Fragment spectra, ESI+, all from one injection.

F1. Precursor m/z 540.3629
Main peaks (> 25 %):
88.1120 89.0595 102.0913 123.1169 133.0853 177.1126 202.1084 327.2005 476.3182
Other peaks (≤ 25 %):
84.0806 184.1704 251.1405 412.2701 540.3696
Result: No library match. No confident formula. Small ions: 133.0853 C6H13O3+, 123.1169 C9H15+, 102.0913 C5H12NO+, 89.0595 C4H9O2+, 88.1120 C5H14N+, 84.0806 C5H10N+. Often a marker: 133.0853 (polyethylene glycol unit), 89.0595 (polyethylene glycol unit), 84.0806 (lysine or pipecolate immonium); isomers are possible. The spectrum may be mixed. It comes off at 231 s. Energy setting: 30.

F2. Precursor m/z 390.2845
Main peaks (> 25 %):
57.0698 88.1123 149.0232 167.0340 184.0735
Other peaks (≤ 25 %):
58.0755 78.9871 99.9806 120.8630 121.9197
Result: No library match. No confident formula. Small ions: 88.1123 C5H14N+, 57.0698 C4H9+. The spectrum may be mixed. It comes off at 264 s. Energy setting: 30.

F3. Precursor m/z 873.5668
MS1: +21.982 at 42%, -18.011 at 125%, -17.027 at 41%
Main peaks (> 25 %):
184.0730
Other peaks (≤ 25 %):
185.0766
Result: Tentative composition C46H83NO12P+. The selected precursor is its M+1 isotope peak. Confidence 0.70. It comes off at 314 s. Energy setting: 30.

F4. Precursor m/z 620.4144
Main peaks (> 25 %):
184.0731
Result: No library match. Ranked ion formulas (unconfirmed): C35H58NO8+ 0.24; C33H59NNaO8+ 0.09. The spectrum may be mixed. It comes off at 224 s. Energy setting: 30.

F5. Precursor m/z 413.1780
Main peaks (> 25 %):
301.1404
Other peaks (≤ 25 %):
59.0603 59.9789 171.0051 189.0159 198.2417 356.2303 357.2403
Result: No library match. Ranked ion formulas (unconfirmed): C18H30NaO9+ 0.19. Small ions: 59.0603 C2H7N2+. The spectrum may be mixed. It comes off at 296 s. Energy setting: 30.

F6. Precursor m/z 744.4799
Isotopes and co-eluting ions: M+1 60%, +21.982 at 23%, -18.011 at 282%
Main peaks (> 25 %):
184.0731 [C5H15NO4P+]
Other peaks (≤ 25 %):
184.0521 744.4769 [C39H71NO10P+ precursor]
Result: C39H71NO10P+; most likely C39H70NO10P as [M+H]+. No structure assigned. Class: Glycerophospholipids. This scan alone may not settle the call. Confidence 0.82. It comes off at 224 s. Energy setting: 30.

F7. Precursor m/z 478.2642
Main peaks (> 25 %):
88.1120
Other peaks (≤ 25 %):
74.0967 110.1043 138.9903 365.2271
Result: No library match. No confident formula. Small ions: 88.1120 C5H14N+, 74.0967 C4H12N+. The spectrum may be mixed. It comes off at 275 s. Energy setting: 30.

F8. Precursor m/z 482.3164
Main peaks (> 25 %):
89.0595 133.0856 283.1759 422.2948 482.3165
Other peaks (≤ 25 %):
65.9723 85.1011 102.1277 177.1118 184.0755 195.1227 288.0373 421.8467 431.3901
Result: C25H46NaO7+; most likely C25H46O7 as [M+Na]+. No structure assigned. The selected precursor is its M+1 isotope peak. Confidence 0.92. The spectrum may be mixed. It comes off at 224 s. Energy setting: 30.

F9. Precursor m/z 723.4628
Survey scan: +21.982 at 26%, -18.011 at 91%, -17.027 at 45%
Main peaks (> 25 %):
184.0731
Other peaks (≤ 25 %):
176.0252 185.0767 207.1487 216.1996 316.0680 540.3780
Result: Tentatively the lipid PC 28:2;O3 (C36H68NO11P, [M+H]+). The selected precursor is its M+1 isotope peak. Confidence 0.60. It comes off at 230 s. Energy setting: 30.

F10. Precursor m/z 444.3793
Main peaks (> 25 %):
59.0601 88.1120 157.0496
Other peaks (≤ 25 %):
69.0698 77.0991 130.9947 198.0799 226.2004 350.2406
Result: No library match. No confident formula. Small ions: 157.0496 C7H9O4+, 88.1120 C5H14N+, 69.0698 C5H9+, 59.0601 C2H7N2+. The spectrum may be mixed. It comes off at 263 s. Energy setting: 30.

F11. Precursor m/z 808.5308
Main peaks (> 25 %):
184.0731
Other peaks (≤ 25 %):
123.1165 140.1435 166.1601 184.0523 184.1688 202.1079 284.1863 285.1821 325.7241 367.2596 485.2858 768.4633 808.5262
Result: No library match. No confident formula. Small ions: 140.1435 C9H18N+, 123.1165 C9H15+. The spectrum may be mixed. It comes off at 261 s. Energy setting: 30.

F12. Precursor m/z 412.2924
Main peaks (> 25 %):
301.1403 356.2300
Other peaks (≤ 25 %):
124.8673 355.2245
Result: Tentative composition C27H39O3+. The selected precursor is its M+1 isotope peak. The spectrum may be mixed. It comes off at 295 s. Energy setting: 30.

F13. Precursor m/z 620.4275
Main peaks (> 25 %):
184.0734 [C5H15NO4P+]
Other peaks (≤ 25 %):
123.0810 [C8H11O+] 186.8610 379.0281
Result: C32H63NO8P+; most likely C32H62NO8P as [M+H]+. No structure assigned. Class: Glycerophospholipids. Confidence 0.72. The spectrum may be mixed. It comes off at 293 s. Energy setting: 30.

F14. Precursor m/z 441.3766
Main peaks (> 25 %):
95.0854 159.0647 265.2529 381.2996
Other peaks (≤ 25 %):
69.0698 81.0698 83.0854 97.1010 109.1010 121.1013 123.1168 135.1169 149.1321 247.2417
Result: Tentative composition C26H50NO4+. The selected precursor is its M+1 isotope peak. Confidence 0.80. The spectrum may be mixed. It comes off at 226 s. Energy setting: 30.

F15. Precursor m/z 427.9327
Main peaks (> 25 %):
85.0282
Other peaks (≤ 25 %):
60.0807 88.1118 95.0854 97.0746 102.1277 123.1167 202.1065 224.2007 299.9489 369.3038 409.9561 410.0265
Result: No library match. No confident formula. Small ions: 123.1167 C9H15+, 102.1277 C6H16N+, 95.0854 C7H11+, 88.1118 C5H14N+, 85.0282 C4H5O2+, 60.0807 C3H10N+. Often a marker: 85.0282 (the acylcarnitine marker); isomers are possible. The spectrum may be mixed. It comes off at 234 s. Energy setting: 30.

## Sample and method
Organism or sample type: Caenorhabditis elegans
Instrument: Thermo Orbitrap ID-X Tribrid
This injection: medium: NGM plates with OP50, 51 mM NaCl; time: day 1 adult; genotype: osm-8(dr170) ptr-23(dr180) double mutant; method: positive mode lipidomics, C18; material: whole worms (day 1 adults); sample source: C.Elegans tissue
Dataset: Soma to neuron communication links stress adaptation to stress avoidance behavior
